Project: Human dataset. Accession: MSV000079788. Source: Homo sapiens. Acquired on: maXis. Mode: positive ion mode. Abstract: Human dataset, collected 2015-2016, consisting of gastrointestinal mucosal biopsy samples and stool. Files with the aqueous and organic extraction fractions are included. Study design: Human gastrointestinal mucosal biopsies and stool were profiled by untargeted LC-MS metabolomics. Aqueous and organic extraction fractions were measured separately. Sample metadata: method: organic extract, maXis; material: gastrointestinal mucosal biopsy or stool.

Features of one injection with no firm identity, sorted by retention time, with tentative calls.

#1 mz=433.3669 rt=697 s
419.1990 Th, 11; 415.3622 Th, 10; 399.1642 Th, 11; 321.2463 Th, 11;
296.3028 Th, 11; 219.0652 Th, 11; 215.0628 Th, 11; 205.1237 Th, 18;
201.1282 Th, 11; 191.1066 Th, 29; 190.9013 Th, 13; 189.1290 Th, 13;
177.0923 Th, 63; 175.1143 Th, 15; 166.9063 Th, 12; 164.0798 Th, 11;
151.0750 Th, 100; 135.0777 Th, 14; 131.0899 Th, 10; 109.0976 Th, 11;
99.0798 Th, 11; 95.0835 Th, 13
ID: Tentative composition C28H49O3+.

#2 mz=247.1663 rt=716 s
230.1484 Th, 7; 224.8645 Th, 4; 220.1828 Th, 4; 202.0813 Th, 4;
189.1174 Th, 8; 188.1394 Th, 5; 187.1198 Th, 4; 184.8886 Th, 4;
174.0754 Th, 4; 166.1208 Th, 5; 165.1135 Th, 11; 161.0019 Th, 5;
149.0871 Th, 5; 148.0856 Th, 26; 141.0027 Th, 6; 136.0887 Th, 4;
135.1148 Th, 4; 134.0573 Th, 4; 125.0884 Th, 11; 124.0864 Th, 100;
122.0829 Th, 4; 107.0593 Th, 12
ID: Tentative composition C12H19N6+. This spectrum alone may not be enough to confirm it. Estimated probability 0.73.
Peak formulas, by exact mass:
m/z 165.1135 C8H13N4+
m/z 148.0856 C8H10N3+
m/z 124.0864 C6H10N3+
m/z 107.0593 C6H7N2+

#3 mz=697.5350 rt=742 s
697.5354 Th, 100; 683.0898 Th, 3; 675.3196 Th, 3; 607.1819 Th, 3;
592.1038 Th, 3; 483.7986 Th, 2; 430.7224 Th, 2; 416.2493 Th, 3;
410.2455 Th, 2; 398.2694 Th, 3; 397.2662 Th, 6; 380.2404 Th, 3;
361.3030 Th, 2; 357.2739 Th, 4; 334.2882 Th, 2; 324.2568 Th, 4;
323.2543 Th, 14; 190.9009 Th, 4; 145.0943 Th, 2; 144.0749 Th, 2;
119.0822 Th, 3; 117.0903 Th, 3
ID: Tentative composition C42H74NaO6+. This ion alone may not settle the call.

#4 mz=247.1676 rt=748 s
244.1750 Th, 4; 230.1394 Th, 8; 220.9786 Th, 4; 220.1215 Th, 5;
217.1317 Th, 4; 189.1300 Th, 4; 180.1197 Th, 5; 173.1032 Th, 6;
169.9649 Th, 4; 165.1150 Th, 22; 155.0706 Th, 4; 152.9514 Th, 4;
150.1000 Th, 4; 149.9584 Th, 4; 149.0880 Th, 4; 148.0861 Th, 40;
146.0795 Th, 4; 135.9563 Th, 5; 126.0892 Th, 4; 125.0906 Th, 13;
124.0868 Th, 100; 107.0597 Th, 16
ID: Tentative composition C12H19N6+. This spectrum alone may not be enough to confirm it. Estimated probability 0.75.
Peak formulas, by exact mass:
m/z 230.1394 C12H16N5+
m/z 148.0861 C8H10N3+
m/z 124.0868 C6H10N3+
m/z 107.0597 C6H7N2+

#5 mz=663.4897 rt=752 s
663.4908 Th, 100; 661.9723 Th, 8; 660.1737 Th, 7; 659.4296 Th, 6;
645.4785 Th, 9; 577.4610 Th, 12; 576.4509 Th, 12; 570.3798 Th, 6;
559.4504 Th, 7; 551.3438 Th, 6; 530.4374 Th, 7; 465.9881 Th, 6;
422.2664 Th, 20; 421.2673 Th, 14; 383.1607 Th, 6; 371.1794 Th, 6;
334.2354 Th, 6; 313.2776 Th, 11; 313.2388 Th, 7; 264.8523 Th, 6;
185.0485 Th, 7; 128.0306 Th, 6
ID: Tentative composition C36H68N2NaO7+.

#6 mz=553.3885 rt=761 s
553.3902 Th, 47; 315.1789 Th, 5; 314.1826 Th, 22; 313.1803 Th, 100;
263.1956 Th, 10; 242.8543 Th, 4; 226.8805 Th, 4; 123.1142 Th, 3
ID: Tentative composition C30H58NaO5S+. Estimated probability 0.67.
Peak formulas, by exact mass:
m/z 553.3902 precursor
m/z 263.1956 C15H28NaO2+
Possible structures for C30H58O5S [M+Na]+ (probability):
Didodecyl 3,3'-sulphinylbispropionate, CCCCCCCCCCCCOC(=O)CC[S+]([O-])CCC(=O)OCCCCCCCCCCCC, p=0.35
none of these, p=0.65

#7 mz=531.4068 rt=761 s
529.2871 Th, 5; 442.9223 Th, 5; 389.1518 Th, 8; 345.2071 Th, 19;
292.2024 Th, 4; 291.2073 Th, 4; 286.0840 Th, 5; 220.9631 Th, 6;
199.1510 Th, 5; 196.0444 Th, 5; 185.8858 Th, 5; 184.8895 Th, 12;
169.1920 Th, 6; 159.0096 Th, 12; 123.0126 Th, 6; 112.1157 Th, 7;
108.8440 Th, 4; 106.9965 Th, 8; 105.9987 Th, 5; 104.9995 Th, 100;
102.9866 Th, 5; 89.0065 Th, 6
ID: [M+H]+ of C30H58O5S; a weak lead is CCCCCCCCCCCCOC(=O)CCSCCC(=O)OCCCCCCC(O)CCCCC or something close to it. Estimated probability 0.64.
Peak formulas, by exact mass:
m/z 345.2071 C18H33O4S+
m/z 199.1510 C12H23S+
m/z 159.0096 C6H7O3S+
m/z 106.9965 C2H3O5+
m/z 104.9995 C3H5O2S+
m/z 89.0065 C3H5OS+
Possible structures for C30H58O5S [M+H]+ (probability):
Didodecyl 3,3'-sulphinylbispropionate, CCCCCCCCCCCCOC(=O)CC[S+]([O-])CCC(=O)OCCCCCCCCCCCC, p=0.30
CCCCCCCCCCCCOC(=O)CCSCCC(=O)OCCCCCCC(O)CCCCC, p=0.04
none of these, p=0.66

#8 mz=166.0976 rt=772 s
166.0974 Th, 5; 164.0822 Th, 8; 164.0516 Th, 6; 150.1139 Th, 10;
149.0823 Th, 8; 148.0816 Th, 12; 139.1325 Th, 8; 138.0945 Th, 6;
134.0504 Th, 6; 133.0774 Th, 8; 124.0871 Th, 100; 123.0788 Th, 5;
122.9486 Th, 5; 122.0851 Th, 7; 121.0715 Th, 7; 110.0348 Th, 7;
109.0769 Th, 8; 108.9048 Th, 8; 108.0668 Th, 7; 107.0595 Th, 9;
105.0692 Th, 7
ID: Tentative composition C8H12N3O+. Estimated probability 0.58.
Peak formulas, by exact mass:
m/z 166.0974 precursor
m/z 124.0871 C6H10N3+
m/z 110.0348 C4H4N3O+
m/z 109.0769 C6H9N2+
m/z 107.0595 C6H7N2+

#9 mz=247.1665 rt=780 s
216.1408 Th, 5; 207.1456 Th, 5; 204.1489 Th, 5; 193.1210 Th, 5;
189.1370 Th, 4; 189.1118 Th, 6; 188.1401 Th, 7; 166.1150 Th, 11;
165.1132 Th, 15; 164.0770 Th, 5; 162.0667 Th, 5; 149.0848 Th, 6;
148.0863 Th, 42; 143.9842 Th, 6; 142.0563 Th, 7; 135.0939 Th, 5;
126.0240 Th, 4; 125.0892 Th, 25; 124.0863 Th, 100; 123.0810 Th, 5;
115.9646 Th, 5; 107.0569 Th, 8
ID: Tentative composition C12H19N6+. This spectrum alone may not be enough to confirm it. Estimated probability 0.77.
Peak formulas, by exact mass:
m/z 189.1118 C10H13N4+
m/z 165.1132 C8H13N4+
m/z 148.0863 C8H10N3+
m/z 124.0863 C6H10N3+

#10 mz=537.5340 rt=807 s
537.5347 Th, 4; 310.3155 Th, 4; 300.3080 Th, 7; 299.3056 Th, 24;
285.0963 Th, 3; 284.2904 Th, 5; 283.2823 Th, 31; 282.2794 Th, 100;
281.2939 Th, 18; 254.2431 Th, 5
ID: Tentative composition C34H69N2O2+. This spectrum alone may not be enough to confirm it. Estimated probability 0.73.
Peak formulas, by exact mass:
m/z 537.5347 precursor
m/z 299.3056 C18H39N2O+
m/z 282.2794 C18H36NO+
m/z 281.2939 C18H37N2+
Possible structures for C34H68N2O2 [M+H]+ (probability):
N-[2-(hexadecanoylamino)ethyl]hexadecanamide, CCCCCCCCCCCCCCCC(=O)NCCNC(=O)CCCCCCCCCCCCCCC, p=0.42
none of these, p=0.58

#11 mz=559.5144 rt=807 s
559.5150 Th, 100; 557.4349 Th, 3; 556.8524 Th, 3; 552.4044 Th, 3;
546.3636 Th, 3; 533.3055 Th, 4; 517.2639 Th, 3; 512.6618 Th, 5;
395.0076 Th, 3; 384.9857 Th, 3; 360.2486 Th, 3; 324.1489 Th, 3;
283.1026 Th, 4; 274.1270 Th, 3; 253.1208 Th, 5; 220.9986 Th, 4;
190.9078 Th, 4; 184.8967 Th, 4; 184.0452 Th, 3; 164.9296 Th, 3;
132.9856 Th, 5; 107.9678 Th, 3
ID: Ion formula C34H68N2NaO2+; adduct and structure open. This ion alone may not settle the call.

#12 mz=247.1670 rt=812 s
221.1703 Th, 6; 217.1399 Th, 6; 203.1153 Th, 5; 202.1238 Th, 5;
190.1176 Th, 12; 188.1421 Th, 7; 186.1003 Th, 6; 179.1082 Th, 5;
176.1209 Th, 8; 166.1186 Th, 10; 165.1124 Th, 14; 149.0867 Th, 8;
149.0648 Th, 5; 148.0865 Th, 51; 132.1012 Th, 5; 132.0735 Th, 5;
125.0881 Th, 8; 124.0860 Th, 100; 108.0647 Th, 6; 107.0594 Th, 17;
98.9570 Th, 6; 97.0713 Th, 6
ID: Tentative composition C16H23O2+. A better scan would help confirm this. Much of the strong signal is not assigned to this ion.

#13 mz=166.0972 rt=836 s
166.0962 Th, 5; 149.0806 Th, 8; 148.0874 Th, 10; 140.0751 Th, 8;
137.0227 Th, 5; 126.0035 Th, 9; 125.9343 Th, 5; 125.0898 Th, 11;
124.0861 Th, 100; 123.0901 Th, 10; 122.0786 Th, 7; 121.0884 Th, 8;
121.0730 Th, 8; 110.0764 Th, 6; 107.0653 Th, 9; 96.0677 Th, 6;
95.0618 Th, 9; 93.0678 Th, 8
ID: Ion C8H12N3O+, likely [M+H]+ of C8H11N3O; structure open. Estimated probability 0.72.
Peak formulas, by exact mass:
m/z 166.0962 precursor
m/z 148.0874 C8H10N3+
m/z 124.0861 C6H10N3+
m/z 123.0901 C7H11N2+
Possible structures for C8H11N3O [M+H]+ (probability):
CC(=O)Nc1ccc(C)c(N)n1 (in silico), p=0.07
CC(=O)Nc1cc(C)cc(N)n1 (in silico), p=0.04
CC(=O)Nc1nc(N)ccc1C (in silico), p=0.03
none of these, p=0.86

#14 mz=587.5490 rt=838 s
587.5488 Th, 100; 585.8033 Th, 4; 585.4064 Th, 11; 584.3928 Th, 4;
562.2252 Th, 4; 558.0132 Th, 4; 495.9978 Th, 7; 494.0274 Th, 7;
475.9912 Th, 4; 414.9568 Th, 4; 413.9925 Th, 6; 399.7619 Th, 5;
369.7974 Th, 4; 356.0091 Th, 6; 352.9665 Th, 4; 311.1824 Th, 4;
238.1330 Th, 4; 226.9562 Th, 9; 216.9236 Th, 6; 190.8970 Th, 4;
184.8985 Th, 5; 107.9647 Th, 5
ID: Tentative composition C36H72N2NaO2+. This ion alone may not settle the call.

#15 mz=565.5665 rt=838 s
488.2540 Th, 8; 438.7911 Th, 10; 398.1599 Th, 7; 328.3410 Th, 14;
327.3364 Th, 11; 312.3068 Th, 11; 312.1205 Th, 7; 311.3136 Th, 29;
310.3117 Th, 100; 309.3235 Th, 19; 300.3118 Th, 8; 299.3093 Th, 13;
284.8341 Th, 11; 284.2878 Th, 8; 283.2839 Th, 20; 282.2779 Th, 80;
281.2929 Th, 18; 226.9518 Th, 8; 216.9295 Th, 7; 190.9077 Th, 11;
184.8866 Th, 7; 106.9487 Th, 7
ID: Tentative composition C36H73N2O2+. Estimated probability 0.57.
Peak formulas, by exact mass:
m/z 327.3364 C20H43N2O+
m/z 310.3117 C20H40NO+
m/z 309.3235 C20H41N2+
m/z 282.2779 C18H36NO+
m/z 281.2929 C18H37N2+
Possible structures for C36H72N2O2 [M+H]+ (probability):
N-[2-(hexadecanoylamino)ethyl]octadecanamide, CCCCCCCCCCCCCCCCCC(=O)NCCNC(=O)CCCCCCCCCCCCCCC, p=0.22
N-[4-(hexadecanoylamino)butyl]hexadecanamide, CCCCCCCCCCCCCCCC(=O)NCCCCNC(=O)CCCCCCCCCCCCCCC, p=0.10
none of these, p=0.68

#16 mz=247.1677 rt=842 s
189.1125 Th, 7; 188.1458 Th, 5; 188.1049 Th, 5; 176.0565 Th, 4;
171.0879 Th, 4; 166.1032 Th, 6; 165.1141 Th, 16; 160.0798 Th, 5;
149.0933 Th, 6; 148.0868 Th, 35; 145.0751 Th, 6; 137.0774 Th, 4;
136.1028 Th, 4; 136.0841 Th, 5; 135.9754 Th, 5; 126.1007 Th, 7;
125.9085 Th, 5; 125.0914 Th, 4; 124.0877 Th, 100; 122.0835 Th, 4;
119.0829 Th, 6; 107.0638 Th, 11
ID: Tentative composition C12H19N6+. Estimated probability 0.74.
Peak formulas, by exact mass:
m/z 189.1125 C10H13N4+
m/z 165.1141 C8H13N4+
m/z 148.0868 C8H10N3+
m/z 145.0751 C9H9N2+
m/z 124.0877 C6H10N3+

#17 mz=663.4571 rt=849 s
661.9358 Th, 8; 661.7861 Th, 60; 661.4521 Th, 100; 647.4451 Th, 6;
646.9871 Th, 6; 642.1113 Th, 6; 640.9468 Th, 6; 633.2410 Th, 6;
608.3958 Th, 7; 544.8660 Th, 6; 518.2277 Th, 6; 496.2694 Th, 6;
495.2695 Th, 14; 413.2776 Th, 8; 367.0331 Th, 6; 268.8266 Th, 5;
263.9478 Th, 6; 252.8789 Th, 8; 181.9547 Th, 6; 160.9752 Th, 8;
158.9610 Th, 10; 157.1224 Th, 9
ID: Tentative composition C42H64O4P+. A better scan would help confirm this. Much of the strong signal is not assigned to this ion.

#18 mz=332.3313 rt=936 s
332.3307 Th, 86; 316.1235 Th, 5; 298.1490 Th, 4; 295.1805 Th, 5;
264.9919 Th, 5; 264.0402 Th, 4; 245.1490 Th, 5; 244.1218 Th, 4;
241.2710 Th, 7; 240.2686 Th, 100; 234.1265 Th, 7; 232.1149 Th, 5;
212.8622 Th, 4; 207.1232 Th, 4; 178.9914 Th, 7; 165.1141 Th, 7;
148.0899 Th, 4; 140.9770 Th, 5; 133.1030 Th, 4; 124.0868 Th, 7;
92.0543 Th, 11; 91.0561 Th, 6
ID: Tentative composition C23H42N+. This spectrum alone may not be enough to confirm it. Estimated probability 0.55.
Peak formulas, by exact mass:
m/z 332.3307 precursor
m/z 240.2686 C16H34N+
Possible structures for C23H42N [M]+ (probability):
Benzyl-dimethyl-tetradecylammonium, CCCCCCCCCCCCCC[N+](C)(C)Cc1ccccc1, p=0.49
none of these, p=0.51

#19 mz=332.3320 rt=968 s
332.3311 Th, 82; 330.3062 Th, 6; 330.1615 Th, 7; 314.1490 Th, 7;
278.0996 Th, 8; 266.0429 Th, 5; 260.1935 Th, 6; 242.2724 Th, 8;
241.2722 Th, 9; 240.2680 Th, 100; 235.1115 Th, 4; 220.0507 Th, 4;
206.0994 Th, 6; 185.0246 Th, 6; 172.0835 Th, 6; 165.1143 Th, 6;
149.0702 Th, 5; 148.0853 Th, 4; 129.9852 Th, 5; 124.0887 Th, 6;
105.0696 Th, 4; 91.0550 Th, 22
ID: Fragments with one fitting formula: 91.0550 C7H7+. Commonly read as 91.0550 (benzyl or tropylium), though other structures fit. Candidate ion formulas, none certain: C23H42N+, score 0.11.

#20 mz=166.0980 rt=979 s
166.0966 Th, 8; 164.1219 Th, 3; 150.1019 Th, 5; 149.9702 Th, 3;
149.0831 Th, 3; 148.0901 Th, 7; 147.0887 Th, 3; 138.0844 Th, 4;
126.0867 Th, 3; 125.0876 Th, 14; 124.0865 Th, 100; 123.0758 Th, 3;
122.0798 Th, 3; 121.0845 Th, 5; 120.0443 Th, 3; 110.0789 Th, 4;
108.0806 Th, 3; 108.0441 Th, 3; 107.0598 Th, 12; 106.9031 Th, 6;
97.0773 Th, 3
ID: Tentative composition C8H12N3O+. Estimated probability 0.52.
Peak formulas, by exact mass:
m/z 166.0966 precursor
m/z 124.0865 C6H10N3+
m/z 107.0598 C6H7N2+
Possible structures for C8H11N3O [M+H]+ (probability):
N-(4,6-dimethylpyrimidin-2-yl)acetamide, CC(=O)Nc1nc(C)cc(C)n1, p=0.19
none of these, p=0.81

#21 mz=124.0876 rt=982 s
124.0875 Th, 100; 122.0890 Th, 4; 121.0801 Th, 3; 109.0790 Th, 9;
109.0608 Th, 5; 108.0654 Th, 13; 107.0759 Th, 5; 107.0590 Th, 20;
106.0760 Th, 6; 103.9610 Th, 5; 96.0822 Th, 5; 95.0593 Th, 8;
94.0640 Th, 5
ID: Tentative composition C6H10N3+.

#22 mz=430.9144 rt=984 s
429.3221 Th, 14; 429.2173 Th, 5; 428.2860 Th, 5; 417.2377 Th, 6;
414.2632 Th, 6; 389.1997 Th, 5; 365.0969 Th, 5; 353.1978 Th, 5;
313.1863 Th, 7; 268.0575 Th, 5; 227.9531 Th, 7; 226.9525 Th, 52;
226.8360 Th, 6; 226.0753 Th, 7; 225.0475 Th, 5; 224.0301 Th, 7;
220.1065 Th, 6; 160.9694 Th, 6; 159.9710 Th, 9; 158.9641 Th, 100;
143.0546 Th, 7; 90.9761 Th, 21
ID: Reads as inorganic or metal-containing ion. Estimated probability 0.80.
